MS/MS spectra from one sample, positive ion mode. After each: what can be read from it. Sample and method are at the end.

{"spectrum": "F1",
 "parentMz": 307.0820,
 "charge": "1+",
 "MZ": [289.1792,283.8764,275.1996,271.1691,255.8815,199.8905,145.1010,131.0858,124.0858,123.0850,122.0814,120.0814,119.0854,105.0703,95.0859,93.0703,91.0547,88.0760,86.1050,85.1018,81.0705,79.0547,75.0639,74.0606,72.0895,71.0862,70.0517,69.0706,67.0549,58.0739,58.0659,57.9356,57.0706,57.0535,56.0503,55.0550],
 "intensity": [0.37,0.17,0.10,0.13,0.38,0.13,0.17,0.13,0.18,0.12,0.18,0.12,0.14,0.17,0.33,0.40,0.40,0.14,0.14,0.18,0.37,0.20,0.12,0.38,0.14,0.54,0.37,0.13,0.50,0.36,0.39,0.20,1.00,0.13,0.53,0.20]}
Ion formula probably C16H11N4O3+. This spectrum alone may not be enough to confirm it. Elutes at 327 s.

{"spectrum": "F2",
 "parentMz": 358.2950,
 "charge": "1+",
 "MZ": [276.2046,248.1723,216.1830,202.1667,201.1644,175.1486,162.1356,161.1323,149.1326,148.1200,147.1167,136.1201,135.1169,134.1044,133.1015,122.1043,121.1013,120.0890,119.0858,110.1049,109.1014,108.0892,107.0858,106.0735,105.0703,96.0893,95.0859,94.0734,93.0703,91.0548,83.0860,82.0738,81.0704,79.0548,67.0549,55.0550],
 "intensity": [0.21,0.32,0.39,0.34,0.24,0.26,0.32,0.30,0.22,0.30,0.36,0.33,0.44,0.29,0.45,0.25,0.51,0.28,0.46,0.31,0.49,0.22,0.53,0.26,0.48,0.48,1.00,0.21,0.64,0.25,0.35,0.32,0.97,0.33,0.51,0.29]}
Ion formula probably C20H40NO4+. A better scan would help confirm this. Elutes at 329 s.
Peak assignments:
- 175.1486: C13H19+ (loss of C7H21NO4)
- 161.1323: C12H17+ (loss of C8H23NO4)
- 149.1326: C11H17+
- 147.1167: C11H15+
- 135.1169: C10H15+
- 133.1015: C10H13+
- 121.1013: C9H13+
- 119.0858: C9H11+
- 109.1014: C8H13+
- 107.0858: C8H11+
- 105.0703: C8H9+
- 95.0859: C7H11+
- 93.0703: C7H9+
- 91.0548: C7H7+
- 83.0860: C6H11+
- 81.0704: C6H9+
- 79.0548: C6H7+
- 67.0549: C5H7+
- 55.0550: C4H7+

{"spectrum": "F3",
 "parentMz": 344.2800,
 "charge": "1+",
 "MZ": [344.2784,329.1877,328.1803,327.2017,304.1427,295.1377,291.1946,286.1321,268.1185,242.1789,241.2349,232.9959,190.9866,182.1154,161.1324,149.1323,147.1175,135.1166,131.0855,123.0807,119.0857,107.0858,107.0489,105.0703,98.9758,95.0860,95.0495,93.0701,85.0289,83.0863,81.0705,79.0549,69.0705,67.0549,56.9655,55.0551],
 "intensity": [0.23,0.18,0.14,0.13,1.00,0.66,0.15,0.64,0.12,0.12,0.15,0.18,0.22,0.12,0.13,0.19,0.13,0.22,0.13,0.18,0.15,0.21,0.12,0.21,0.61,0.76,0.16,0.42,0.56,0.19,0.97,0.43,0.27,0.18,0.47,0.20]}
The ion is C19H38NO4+. Elutes at 331 s.
Peak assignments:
- 344.2784: C19H38NO4+ (precursor)
- 161.1324: C12H17+ (loss of C7H21NO4)
- 149.1323: C11H17+ (loss of C8H21NO4)
- 147.1175: C11H15+ (loss of C8H23NO4)
- 135.1166: C10H15+
- 131.0855: C10H11+
- 123.0807: C8H11O+
- 119.0857: C9H11+
- 107.0858: C8H11+
- 107.0489: C7H7O+
- 105.0703: C8H9+
- 95.0860: C7H11+
- 95.0495: C6H7O+
- 93.0701: C7H9+
- 85.0289: C4H5O2+
- 83.0863: C6H11+
- 81.0705: C6H9+
- 79.0549: C6H7+
- 69.0705: C5H9+
- 67.0549: C5H7+
- 55.0551: C4H7+

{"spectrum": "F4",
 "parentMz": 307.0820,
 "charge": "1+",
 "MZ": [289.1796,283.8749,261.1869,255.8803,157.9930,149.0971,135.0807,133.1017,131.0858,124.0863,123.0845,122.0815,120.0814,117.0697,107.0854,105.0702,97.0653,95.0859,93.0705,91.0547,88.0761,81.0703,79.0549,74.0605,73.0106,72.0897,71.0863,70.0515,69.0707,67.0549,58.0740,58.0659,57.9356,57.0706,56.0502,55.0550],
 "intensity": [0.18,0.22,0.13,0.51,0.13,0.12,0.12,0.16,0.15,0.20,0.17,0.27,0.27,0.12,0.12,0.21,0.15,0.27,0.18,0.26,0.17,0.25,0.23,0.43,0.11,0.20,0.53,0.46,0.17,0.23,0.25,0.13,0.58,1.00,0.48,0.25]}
Ion formula probably C16H11N4O3+. This spectrum alone may not be enough to confirm it. Elutes at 326 s.

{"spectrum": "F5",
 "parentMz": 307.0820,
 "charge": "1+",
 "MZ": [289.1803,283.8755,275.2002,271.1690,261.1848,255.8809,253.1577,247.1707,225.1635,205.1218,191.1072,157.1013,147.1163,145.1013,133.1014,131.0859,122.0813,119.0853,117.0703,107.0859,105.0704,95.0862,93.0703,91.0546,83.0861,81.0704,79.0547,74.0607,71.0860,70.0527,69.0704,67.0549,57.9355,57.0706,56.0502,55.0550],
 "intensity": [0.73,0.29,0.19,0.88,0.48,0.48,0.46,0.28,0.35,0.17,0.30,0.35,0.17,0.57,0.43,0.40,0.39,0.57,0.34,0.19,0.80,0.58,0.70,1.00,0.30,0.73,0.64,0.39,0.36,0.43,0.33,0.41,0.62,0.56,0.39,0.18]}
Ion formula probably C16H11N4O3+. This spectrum alone may not be enough to confirm it. Elutes at 329 s.

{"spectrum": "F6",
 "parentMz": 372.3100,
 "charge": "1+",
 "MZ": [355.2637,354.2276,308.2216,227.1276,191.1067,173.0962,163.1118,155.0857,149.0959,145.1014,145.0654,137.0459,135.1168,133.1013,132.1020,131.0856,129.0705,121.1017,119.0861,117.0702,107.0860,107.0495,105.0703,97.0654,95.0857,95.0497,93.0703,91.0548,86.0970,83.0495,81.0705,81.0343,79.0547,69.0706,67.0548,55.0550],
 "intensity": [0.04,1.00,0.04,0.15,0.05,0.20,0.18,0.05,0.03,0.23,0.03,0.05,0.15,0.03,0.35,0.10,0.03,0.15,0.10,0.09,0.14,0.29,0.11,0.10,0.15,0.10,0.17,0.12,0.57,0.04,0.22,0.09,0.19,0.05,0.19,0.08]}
Ion formula probably C21H42NO4+. A better scan would help confirm this. Elutes at 330 s.
Peak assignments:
- 191.1067: C12H15O2+ (loss of C9H27NO2)
- 173.0962: C12H13O+ (loss of C9H29NO3)
- 163.1118: C11H15O+
- 155.0857: C12H11+
- 145.1014: C11H13+
- 135.1168: C10H15+
- 132.1020: C6H14NO2+
- 131.0856: C10H11+
- 121.1017: C9H13+
- 119.0861: C9H11+
- 117.0702: C9H9+
- 107.0860: C8H11+
- 107.0495: C7H7O+
- 105.0703: C8H9+
- 97.0654: C6H9O+
- 95.0857: C7H11+
- 95.0497: C6H7O+
- 93.0703: C7H9+
- 91.0548: C7H7+
- 86.0970: C5H12N+
- 81.0705: C6H9+
- 81.0343: C5H5O+
- 79.0547: C6H7+
- 69.0706: C5H9+
- 67.0548: C5H7+
- 55.0550: C4H7+

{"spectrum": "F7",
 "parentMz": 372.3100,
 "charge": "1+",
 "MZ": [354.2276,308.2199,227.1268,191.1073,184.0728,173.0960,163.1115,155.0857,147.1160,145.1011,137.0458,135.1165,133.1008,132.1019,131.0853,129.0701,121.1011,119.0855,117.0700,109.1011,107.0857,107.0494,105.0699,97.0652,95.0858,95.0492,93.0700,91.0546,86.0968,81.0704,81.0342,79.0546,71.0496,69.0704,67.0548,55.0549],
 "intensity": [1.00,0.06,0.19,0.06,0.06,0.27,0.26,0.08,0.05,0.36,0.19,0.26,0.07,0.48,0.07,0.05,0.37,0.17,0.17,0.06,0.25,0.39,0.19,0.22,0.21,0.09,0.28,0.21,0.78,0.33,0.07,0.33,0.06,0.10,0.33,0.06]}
Ion formula probably C21H42NO4+. A better scan would help confirm this. Elutes at 328 s.
Peak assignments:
- 191.1073: C12H15O2+ (loss of C9H27NO2)
- 173.0960: C12H13O+ (loss of C9H29NO3)
- 163.1115: C11H15O+
- 155.0857: C12H11+
- 147.1160: C11H15+
- 145.1011: C11H13+
- 135.1165: C10H15+
- 133.1008: C10H13+
- 132.1019: C6H14NO2+
- 131.0853: C10H11+
- 129.0701: C10H9+
- 121.1011: C9H13+
- 119.0855: C9H11+
- 117.0700: C9H9+
- 109.1011: C8H13+
- 107.0857: C8H11+
- 107.0494: C7H7O+
- 105.0699: C8H9+
- 97.0652: C6H9O+
- 95.0858: C7H11+
- 95.0492: C6H7O+
- 93.0700: C7H9+
- 91.0546: C7H7+
- 86.0968: C5H12N+
- 81.0704: C6H9+
- 81.0342: C5H5O+
- 79.0546: C6H7+
- 71.0496: C4H7O+
- 69.0704: C5H9+
- 67.0548: C5H7+
- 55.0549: C4H7+

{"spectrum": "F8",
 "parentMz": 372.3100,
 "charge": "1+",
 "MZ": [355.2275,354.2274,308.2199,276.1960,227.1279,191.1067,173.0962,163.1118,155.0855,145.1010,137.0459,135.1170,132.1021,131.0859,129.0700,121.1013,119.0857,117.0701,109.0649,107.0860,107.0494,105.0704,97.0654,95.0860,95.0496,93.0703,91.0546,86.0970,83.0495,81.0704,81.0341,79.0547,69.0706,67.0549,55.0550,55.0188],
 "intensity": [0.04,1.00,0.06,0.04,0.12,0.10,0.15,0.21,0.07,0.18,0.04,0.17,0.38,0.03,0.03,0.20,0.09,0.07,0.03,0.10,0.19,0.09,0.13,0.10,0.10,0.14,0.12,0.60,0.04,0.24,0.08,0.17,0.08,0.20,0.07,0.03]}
Ion formula probably C21H42NO4+. A better scan would help confirm this. Elutes at 329 s.
Peak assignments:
- 191.1067: C12H15O2+ (loss of C9H27NO2)
- 173.0962: C12H13O+ (loss of C9H29NO3)
- 163.1118: C11H15O+
- 155.0855: C12H11+
- 145.1010: C11H13+
- 135.1170: C10H15+
- 132.1021: C6H14NO2+
- 121.1013: C9H13+
- 119.0857: C9H11+
- 117.0701: C9H9+
- 107.0860: C8H11+
- 107.0494: C7H7O+
- 105.0704: C8H9+
- 97.0654: C6H9O+
- 95.0860: C7H11+
- 95.0496: C6H7O+
- 93.0703: C7H9+
- 91.0546: C7H7+
- 86.0970: C5H12N+
- 83.0495: C5H7O+
- 81.0704: C6H9+
- 81.0341: C5H5O+
- 79.0547: C6H7+
- 69.0706: C5H9+
- 67.0549: C5H7+
- 55.0550: C4H7+

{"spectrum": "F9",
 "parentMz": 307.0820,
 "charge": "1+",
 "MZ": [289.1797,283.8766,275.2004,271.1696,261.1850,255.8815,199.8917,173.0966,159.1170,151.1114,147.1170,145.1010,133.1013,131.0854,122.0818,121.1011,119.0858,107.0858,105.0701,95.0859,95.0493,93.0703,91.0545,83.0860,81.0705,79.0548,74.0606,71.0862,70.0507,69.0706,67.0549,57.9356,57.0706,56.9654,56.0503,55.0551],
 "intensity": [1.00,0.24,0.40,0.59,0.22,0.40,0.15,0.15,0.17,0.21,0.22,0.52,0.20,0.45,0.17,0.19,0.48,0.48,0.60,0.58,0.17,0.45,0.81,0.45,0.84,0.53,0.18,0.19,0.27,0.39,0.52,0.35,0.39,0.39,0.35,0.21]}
Ion formula probably C15H15O7+. This spectrum alone may not be enough to confirm it. Elutes at 330 s.
Peak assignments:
- 173.0966: C12H13O+ (loss of C3H2O6)
- 145.1010: C11H13+ (loss of C4H2O7)
- 131.0854: C10H11+ (loss of C5H4O7)
- 119.0858: C9H11+ (loss of C6H4O7)
- 107.0858: C8H11+ (loss of C7H4O7)
- 105.0701: C8H9+
- 95.0859: C7H11+
- 95.0493: C6H7O+
- 93.0703: C7H9+
- 91.0545: C7H7+
- 81.0705: C6H9+
- 79.0548: C6H7+
- 69.0706: C5H9+
- 67.0549: C5H7+
- 57.0706: C4H9+
- 55.0551: C4H7+

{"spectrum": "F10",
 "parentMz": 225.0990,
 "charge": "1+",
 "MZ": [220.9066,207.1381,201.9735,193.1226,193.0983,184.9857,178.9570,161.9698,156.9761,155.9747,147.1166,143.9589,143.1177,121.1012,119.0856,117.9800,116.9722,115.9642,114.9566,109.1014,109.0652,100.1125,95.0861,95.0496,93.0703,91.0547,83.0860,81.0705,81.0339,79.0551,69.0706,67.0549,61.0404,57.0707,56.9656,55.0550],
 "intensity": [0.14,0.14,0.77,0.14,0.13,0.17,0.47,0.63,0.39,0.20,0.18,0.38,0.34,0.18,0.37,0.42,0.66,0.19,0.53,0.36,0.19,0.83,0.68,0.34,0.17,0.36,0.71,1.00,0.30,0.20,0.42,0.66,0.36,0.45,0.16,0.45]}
Fragments with one fitting formula: 119.0856 C9H11+, 109.1014 C8H13+, 100.1125 C6H14N+, 95.0861 C7H11+, 93.0703 C7H9+, 91.0547 C7H7+, 83.0860 C6H11+, 81.0705 C6H9+, 79.0551 C6H7+, 69.0706 C5H9+, 67.0549 C5H7+, 57.0707 C4H9+, 55.0550 C4H7+. No formula scored well. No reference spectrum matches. Elutes at 326 s.

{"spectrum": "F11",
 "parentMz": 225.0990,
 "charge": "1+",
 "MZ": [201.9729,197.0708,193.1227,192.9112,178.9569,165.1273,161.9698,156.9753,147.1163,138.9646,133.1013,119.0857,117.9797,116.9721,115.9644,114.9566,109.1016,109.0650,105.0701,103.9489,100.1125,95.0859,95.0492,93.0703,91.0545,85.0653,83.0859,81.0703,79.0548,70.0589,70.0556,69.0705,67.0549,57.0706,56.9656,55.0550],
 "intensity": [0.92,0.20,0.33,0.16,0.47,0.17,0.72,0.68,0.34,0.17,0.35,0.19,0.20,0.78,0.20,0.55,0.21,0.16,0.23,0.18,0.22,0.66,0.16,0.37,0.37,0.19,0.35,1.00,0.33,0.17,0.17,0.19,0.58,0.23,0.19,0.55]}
Fragments with one fitting formula: 119.0857 C9H11+, 109.1016 C8H13+, 105.0701 C8H9+, 100.1125 C6H14N+, 95.0859 C7H11+, 93.0703 C7H9+, 91.0545 C7H7+, 83.0859 C6H11+, 81.0703 C6H9+, 79.0548 C6H7+, 69.0705 C5H9+, 67.0549 C5H7+, 57.0706 C4H9+, 55.0550 C4H7+. No formula scored well. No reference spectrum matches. Elutes at 327 s.

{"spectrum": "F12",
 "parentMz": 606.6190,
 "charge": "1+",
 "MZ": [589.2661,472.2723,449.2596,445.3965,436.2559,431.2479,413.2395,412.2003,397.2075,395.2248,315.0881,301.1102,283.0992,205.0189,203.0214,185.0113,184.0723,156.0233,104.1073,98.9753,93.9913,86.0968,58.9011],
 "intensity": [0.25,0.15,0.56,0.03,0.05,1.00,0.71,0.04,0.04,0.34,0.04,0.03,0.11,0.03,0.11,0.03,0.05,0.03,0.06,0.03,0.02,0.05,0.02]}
Fragments with one fitting formula: 104.1073 C5H14NO+, 86.0968 C5H12N+. No formula scored well. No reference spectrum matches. Elutes at 330 s.

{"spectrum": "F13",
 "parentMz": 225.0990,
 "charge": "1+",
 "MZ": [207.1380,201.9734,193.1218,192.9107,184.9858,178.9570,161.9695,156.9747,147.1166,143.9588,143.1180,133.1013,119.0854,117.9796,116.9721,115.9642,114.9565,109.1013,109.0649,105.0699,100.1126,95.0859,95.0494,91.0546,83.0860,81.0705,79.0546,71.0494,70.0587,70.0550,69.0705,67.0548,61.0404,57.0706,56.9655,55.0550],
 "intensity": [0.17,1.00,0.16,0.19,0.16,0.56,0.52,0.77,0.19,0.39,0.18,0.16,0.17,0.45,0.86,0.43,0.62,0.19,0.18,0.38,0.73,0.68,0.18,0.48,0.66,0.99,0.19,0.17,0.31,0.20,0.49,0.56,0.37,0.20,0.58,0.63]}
Fragments with one fitting formula: 133.1013 C10H13+, 109.1013 C8H13+, 100.1126 C6H14N+, 95.0859 C7H11+, 91.0546 C7H7+, 83.0860 C6H11+, 81.0705 C6H9+, 79.0546 C6H7+, 69.0705 C5H9+, 67.0548 C5H7+, 57.0706 C4H9+, 55.0550 C4H7+. No formula scored well. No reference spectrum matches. Elutes at 324 s.

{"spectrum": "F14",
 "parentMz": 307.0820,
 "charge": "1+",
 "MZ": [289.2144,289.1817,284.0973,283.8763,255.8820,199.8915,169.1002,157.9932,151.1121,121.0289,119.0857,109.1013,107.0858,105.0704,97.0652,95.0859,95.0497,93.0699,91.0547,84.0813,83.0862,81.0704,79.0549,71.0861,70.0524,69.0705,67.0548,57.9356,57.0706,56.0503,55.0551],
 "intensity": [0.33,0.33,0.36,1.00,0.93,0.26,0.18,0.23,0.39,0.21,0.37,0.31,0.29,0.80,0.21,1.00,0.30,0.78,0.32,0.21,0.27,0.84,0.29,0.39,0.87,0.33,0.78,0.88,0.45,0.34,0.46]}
Fragments with one fitting formula: 119.0857 C9H11+, 109.1013 C8H13+, 107.0858 C8H11+, 105.0704 C8H9+, 95.0859 C7H11+, 93.0699 C7H9+, 91.0547 C7H7+, 84.0813 C5H10N+, 83.0862 C6H11+, 81.0704 C6H9+, 79.0549 C6H7+, 71.0861 C5H11+, 69.0705 C5H9+, 67.0548 C5H7+, 57.0706 C4H9+, 56.0503 C3H6N+, 55.0551 C4H7+. No formula scored well. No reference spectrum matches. Elutes at 324 s.

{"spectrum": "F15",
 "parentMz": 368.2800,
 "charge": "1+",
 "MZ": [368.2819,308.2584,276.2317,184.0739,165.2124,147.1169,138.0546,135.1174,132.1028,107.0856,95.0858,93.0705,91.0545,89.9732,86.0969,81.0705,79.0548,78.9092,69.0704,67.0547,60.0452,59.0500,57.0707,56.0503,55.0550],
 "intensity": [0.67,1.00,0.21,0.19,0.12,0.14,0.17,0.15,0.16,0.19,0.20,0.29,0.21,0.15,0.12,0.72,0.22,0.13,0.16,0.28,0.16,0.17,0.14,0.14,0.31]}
Ion formula probably C21H38NO4+. Elutes at 329 s.
Peak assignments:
- 368.2819: C21H38NO4+ (precursor)
- 308.2584: C19H34NO2+ (loss of C2H4O2)
- 276.2317: C18H30NO+ (loss of C3H8O3)
- 147.1169: C11H15+
- 138.0546: C7H8NO2+
- 135.1174: C10H15+
- 132.1028: C6H14NO2+
- 107.0856: C8H11+
- 95.0858: C7H11+
- 93.0705: C7H9+
- 91.0545: C7H7+
- 86.0969: C5H12N+
- 81.0705: C6H9+
- 79.0548: C6H7+
- 69.0704: C5H9+
- 67.0547: C5H7+
- 60.0452: C2H6NO+
- 59.0500: C3H7O+
- 57.0707: C4H9+
- 56.0503: C3H6N+
- 55.0550: C4H7+

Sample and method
Species: Papio
MS platform: Q Exactive
Preparation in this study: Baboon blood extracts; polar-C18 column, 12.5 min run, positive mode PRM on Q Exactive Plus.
Material: blood
Method: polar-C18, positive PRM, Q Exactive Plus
Title: Massive UTEP BB Pos PRM 04192019
